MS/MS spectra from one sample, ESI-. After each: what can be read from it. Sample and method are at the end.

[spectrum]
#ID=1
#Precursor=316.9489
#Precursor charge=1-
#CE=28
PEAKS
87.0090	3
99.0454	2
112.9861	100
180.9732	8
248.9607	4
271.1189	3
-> Reads as salt cluster ion (C5HO6F6Na2-). (p = 0.95). RT 734 s.

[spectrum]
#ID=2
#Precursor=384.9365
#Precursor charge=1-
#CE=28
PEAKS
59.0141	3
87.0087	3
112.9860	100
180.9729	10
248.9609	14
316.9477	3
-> Reads as salt cluster ion (C6O6F9Na2-). (p = 0.96). RT 735 s.

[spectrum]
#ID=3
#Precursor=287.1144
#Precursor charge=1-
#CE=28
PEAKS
56.0198	6
57.0347	9 C3H5O-
59.0141	25 C2H3O2-
71.0130	9 C3H3O2-
73.0289	9 C3H5O2-
87.0089	42 C3H3O3-
89.0246	9 C3H5O3-
97.0666	10 C6H9O-
99.0456	11 C5H7O2-
113.0612	10 C6H9O2-
122.1326	5
127.0398	7 C6H7O3-
129.0561	7 C6H9O3-
197.0820	20 C10H13O4- (C3H6O3 lost)
199.0977	12 C10H15O4- (C3H4O3 lost)
208.8622	6
213.9165	21
213.9366	7
241.0769	7
269.1016	6
287.1143	100 precursor
-> Tentative composition C13H19O7-. A better scan would help confirm this. (p = 0.72). RT 736 s.

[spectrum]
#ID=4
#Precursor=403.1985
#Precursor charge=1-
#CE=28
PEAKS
57.0348	23 C3H5O-
59.0139	16 C2H3O2-
73.0288	13 C3H5O2-
87.0089	55 C3H3O3-
89.0244	12 C3H5O3-
95.0500	16 C6H7O-
97.0659	31 C6H9O-
99.0452	16 C5H7O2-
112.9861	63
113.0613	22 C6H9O2-
143.0714	23 C7H11O3-
225.2253	11
300.9837	31
357.1531	12
403.1979	100 precursor
-> Tentative composition C19H31O9-. The call may need more than this one scan. (p = 0.77). RT 736 s.

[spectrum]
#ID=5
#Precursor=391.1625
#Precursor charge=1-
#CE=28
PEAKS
57.0348	43 C3H5O-
59.0142	23 C2H3O2-
61.9886	20
73.0287	29 C3H5O2-
87.0087	77 C3H3O3-
89.0248	25 C3H5O3-
97.0663	39 C6H9O-
99.0456	40 C5H7O2-
102.9571	49
112.9864	33
119.8787	21
143.0716	42 C7H11O3-
186.9293	47
213.1476	100
289.2676	23
300.9635	64
345.1563	79 C16H25O8- (CH2O2 lost)
-> Tentative composition C17H27O10-. This ion alone may not settle the call. (p = 0.72) The spectrum may be mixed. RT 736 s.

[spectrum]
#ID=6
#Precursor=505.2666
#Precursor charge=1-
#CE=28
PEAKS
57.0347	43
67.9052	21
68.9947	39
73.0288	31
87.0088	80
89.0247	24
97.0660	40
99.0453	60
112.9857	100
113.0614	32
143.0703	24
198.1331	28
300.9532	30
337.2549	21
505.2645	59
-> Fragments with one fitting formula: 113.0614 C6H9O2-, 99.0453 C5H7O2-, 97.0660 C6H9O-, 89.0247 C3H5O3-, 87.0088 C3H3O3-, 57.0347 C3H5O-. The spectrum may be mixed. RT 736 s.

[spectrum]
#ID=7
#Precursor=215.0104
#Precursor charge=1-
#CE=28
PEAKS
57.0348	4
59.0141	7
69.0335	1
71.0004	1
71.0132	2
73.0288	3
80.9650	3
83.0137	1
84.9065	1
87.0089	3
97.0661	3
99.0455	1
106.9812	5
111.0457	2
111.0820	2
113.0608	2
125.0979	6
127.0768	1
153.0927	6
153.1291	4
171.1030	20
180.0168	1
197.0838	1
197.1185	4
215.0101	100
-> Fragments with one fitting formula: 111.0457 C6H7O2-, 87.0089 C3H3O3-, 83.0137 C4H3O2-, 59.0141 C2H3O2-, 57.0348 C3H5O-. The spectrum may be mixed. RT 737 s.

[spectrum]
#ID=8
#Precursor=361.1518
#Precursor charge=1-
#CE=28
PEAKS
57.0350	43 C3H5O-
57.9763	17
59.0142	42 C2H3O2-
73.0291	42 C3H5O2-
77.8907	16
87.0090	67 C3H3O3-
99.0455	100 C5H7O2-
112.9861	24
154.9470	16
315.1444	28 C15H23O7- (CH2O2 lost)
315.1805	24
361.1497	51 precursor
-> Tentative composition C16H25O9-. This ion alone may not settle the call. (p = 0.60). RT 737 s.

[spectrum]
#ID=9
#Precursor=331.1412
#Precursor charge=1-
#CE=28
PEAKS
57.0349	46 C3H5O-
59.0142	69 C2H3O2-
71.0133	18 C3H3O2-
82.0470	18
87.0091	100 C3H3O3-
89.0246	22 C3H5O3-
99.0456	32 C5H7O2-
112.9859	29
113.0613	27 C6H9O2-
120.9083	20
139.0782	17
143.0715	27 C7H11O3-
241.1904	19
267.1252	36 C14H19O5- (CH2O2 + H2O lost)
285.1353	41 C14H21O6- (CH2O2 lost)
300.9500	25
300.9797	25
331.1399	69 precursor
-> Composition C15H23O8-; not identified further. A better scan would help confirm this. (p = 0.95). RT 737 s.

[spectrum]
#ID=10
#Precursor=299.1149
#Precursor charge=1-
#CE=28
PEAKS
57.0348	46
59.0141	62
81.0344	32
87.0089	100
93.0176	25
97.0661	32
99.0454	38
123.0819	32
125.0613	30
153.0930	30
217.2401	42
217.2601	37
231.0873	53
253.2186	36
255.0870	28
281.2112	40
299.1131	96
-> Ranked ion formulas (unconfirmed): C14H19O7- (70% of fragment height). If C14H19O7-: assigned ions: 255.0870 C12H15O6-, 231.0873 C10H15O6-, 153.0930 C9H13O2-, 125.0613 C7H9O2-, 123.0819 C8H11O-, 99.0454 C5H7O2-, 97.0661 C6H9O-, 87.0089 C3H3O3-, 81.0344 C5H5O-, 59.0141 C2H3O2-, 57.0348 C3H5O-. Mass differences fit C6H8O6 to 123.0819. The spectrum may be mixed. RT 738 s.

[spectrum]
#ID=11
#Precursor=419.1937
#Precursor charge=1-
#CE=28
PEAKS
57.0347	95 C3H5O-
59.0140	46 C2H3O2-
61.9882	36
62.0085	39
73.0291	52 C3H5O2-
87.0087	99 C3H3O3-
89.0246	52 C3H5O3-
95.0504	55 C6H7O-
97.0662	81 C6H9O-
99.0453	94 C5H7O2-
112.9857	95
113.0613	84 C6H9O2-
300.9566	49
373.1848	100
410.7775	42
419.1942	39 precursor
-> Tentative composition C19H31O10-. A better scan would help confirm this. (p = 0.76). RT 739 s.

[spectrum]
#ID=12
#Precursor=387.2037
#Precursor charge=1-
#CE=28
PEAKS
57.0347	10 C3H5O-
59.0142	11 C2H3O2-
68.9950	7
87.0089	47 C3H3O3-
99.0450	6 C5H7O2-
104.9713	6
112.9857	10
125.0610	9 C7H9O2-
143.0713	25 C7H11O3-
300.9736	8
387.2049	100 precursor
-> Tentative composition C19H31O8-. A better scan would help confirm this. (p = 0.77) The spectrum may be mixed. RT 740 s.

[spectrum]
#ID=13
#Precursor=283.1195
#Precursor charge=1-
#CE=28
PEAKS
57.0348	63 C3H5O-
59.0143	26 C2H3O2-
62.0236	17
73.0289	24 C3H5O2-
81.0342	32 C5H5O-
83.0499	89 C5H7O-
87.0089	23 C3H3O3-
97.0660	39 C6H9O-
99.0452	45 C5H7O2-
127.0405	23 C6H7O3-
135.9214	20
169.1375	17
213.9336	24
213.9551	58
215.0926	29 C10H15O5- (C4H4O lost)
239.1283	20 C13H19O4- (CO2 lost)
239.1650	25
239.2022	75
265.1797	50
283.1234	100
-> Tentative composition C14H19O6-. The call may need more than this one scan. (p = 0.61) The spectrum may be mixed. RT 740 s.

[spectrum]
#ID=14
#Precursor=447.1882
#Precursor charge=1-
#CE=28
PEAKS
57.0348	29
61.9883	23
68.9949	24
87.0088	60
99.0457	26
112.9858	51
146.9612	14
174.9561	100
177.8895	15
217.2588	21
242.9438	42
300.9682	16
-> Fragments with one fitting formula: 99.0457 C5H7O2-, 87.0088 C3H3O3-, 57.0348 C3H5O-. The spectrum may be mixed. RT 740 s.

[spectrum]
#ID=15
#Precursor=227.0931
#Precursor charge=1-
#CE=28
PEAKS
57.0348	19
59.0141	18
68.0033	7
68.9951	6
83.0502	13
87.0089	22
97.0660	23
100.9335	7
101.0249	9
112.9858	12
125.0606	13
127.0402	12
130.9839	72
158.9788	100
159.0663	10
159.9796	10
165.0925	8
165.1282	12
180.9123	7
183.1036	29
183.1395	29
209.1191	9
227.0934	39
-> Tentative composition C11H15O5-. The spectrum may be mixed. RT 742 s.

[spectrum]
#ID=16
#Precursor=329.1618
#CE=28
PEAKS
52.9912	5
59.0139	16 C2H3O2-
87.0089	33 C3H3O3-
97.0298	5 C5H5O2-
97.0661	7 C6H9O-
99.0452	6 C5H7O2-
111.1191	5
112.9861	7
125.0608	5 C7H9O2-
143.0716	37 C7H11O3-
188.9161	5
215.8787	14
216.1728	5
272.7181	5
304.7944	5
329.1616	100 precursor
-> Tentative composition C16H25O7-. A better scan would help confirm this. (p = 0.88) The spectrum may be mixed. RT 745 s.

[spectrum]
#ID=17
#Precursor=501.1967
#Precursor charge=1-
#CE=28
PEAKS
68.9949	32 CF3-
75.3554	8
82.6070	6
112.9859	100 C2F3O2-
129.5302	8
149.5952	9
197.5668	9
217.5403	14
222.6568	9
-> Tentative composition C21H32F3O10-. This ion alone may not settle the call. (p = 0.75). RT 746 s.

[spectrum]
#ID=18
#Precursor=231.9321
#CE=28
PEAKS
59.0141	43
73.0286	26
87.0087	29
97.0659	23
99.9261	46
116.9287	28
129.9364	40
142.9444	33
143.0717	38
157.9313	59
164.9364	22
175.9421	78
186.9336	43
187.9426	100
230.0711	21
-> Likely inorganic or metal-containing ion. (p = 0.80). RT 747 s.

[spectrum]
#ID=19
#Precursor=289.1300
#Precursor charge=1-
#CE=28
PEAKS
57.0348	32 C3H5O-
59.0141	36 C2H3O2-
71.0130	24 C3H3O2-
73.0286	14
87.0088	72 C3H3O3-
97.0662	31 C6H9O-
112.9861	54
113.0609	33 C6H9O2-
130.9835	15
145.0511	17 C6H9O4-
146.9619	23
158.9777	35
174.9564	58
185.0818	28 C9H13O4-
191.0556	15 C7H11O6- (C6H10O lost)
218.1737	17
262.2928	18
268.7972	16
289.1297	100 precursor
-> Tentative composition C13H21O7-. This ion alone may not settle the call. (p = 0.75). RT 753 s.

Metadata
Sample origin: Mus musculus
Acquired on: Thermo Q Exactive HF hybrid Orbitrap
Study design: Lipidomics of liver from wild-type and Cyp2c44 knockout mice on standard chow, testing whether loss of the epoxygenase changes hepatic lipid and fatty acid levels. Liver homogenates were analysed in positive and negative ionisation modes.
Material: liver
Medium: standard chow diet
Study: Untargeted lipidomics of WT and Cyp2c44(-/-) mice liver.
